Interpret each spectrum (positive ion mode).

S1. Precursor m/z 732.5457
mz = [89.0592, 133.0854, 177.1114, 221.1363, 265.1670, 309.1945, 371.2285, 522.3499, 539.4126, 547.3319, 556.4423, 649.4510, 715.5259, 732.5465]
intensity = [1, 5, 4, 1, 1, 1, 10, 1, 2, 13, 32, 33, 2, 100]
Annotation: Tentative composition C36H78NO13+. A better scan would help confirm this. RT 92 s.

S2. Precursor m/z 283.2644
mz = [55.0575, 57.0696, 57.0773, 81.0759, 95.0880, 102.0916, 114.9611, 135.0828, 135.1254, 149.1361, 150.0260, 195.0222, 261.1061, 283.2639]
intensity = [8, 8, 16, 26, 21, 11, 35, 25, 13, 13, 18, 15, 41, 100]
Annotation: Fragments with one fitting formula: 57.0696 C4H9+. RT 92 s.

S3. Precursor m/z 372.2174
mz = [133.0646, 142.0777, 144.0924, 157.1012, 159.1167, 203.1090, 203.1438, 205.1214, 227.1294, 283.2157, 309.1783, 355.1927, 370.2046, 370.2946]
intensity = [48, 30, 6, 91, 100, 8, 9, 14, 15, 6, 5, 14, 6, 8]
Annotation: Tentative composition C22H30NO4+. RT 93 s.

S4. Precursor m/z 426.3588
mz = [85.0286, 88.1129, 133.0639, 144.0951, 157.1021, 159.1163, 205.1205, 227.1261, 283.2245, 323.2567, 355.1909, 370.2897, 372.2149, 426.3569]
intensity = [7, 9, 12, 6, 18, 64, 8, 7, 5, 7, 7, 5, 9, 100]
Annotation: Fragments with one fitting formula: 159.1163 C12H15+, 157.1021 C12H13+, 88.1129 C5H14N+. Formula candidates: C25H48NO4+ 0.70. The first would be C25H47NO4 as [M+H]+. RT 93 s.

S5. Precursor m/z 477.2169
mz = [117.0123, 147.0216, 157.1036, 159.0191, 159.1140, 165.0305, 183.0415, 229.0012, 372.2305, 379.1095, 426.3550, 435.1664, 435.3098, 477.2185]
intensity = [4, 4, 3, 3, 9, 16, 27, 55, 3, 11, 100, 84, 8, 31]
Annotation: Tentative composition C22H39O7P2+. A better scan would help confirm this. RT 93 s.

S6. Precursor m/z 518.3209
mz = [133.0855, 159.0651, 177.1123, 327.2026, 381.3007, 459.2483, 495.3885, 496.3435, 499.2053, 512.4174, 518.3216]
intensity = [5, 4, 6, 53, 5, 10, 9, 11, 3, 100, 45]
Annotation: Neutral losses: C3H9N to 459.2483. The ion is C24H50NNaO7P+. Much of the strong signal is not assigned to this ion. RT 94 s.

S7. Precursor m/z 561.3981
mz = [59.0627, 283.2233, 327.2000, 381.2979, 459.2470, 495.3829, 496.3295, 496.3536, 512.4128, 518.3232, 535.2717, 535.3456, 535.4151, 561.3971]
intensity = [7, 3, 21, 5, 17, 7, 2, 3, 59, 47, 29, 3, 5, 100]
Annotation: The ion is C28H58NaO9+. This ion alone may not settle the call. Much of the strong signal is not assigned to this ion. RT 94 s.

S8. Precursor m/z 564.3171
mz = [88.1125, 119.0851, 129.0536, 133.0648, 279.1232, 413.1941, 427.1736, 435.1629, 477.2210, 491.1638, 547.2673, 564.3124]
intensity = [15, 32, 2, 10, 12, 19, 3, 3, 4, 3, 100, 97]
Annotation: Fragments with one fitting formula: 119.0851 C9H11+, 88.1125 C5H14N+. RT 96 s.

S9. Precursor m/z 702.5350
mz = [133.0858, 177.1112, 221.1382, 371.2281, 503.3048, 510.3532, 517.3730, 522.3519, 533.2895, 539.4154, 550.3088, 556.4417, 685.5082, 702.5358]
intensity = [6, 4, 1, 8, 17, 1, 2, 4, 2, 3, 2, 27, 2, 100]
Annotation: Tentative composition C35H76NO12+. RT 102 s.
Structure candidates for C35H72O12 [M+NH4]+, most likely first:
- CCCCCCCCCCCCCOCCOCCOCCOCCOCCOCCOCCOCCOCCOCCOCCO 39%
- none of these 61%

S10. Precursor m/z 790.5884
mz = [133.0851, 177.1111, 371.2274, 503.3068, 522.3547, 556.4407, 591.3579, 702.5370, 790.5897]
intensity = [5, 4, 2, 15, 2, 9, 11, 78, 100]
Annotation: Tentative composition C39H84NO14+. The call may need more than this one scan. RT 102 s.

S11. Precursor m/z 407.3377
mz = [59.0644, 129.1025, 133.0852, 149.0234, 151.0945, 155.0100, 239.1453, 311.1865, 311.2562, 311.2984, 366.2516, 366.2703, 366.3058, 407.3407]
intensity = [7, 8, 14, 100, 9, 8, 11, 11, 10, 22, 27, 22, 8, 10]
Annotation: The ion is C22H47O6+. This ion alone may not settle the call. RT 103 s.

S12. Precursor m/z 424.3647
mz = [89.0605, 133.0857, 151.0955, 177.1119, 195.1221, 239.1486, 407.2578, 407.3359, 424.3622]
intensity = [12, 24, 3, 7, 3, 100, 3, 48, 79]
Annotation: Neutral losses: NH3 to 407.3359. [M+NH4]+ of C22H46O6; probably Laureth-5, CCCCCCCCCCCCOCCOCCOCCOCCOCCO or a near isomer. Likely class: Organooxygen compounds. RT 103 s.
Structure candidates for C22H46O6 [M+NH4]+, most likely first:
- Laureth-5, CCCCCCCCCCCCOCCOCCOCCOCCOCCO 78%
- CCCCCCCCCCC(C)OCCOCCOCCOCCOCCO 4%
- none of these 18%

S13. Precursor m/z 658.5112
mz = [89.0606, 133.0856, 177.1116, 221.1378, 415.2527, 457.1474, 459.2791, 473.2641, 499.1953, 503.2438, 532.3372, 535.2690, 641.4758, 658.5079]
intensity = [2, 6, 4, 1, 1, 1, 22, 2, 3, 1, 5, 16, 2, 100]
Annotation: Tentative composition C33H72NO11+. The call may need more than this one scan. RT 105 s.
Structure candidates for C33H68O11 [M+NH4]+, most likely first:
- C13-Alcohol-10-ethoxylate, CCCCCCCCCCCCCOCCOCCOCCOCCOCCOCCOCCOCCOCCOCCO 12%
- none of these 88%

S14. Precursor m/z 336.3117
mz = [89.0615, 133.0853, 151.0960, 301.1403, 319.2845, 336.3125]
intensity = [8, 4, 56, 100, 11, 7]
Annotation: Neutral losses: NH3 to 319.2845. Tentative composition C18H42NO4+. The call may need more than this one scan. Much of the strong signal is not assigned to this ion. RT 105 s.

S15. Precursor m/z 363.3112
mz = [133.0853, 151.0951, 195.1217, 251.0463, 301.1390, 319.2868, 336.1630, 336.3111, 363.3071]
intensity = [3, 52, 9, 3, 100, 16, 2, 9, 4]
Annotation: The ion is C20H43O5+. This ion alone may not settle the call. Much of the strong signal is not assigned to this ion. RT 105 s.

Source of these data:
Run type: pooled QC
Data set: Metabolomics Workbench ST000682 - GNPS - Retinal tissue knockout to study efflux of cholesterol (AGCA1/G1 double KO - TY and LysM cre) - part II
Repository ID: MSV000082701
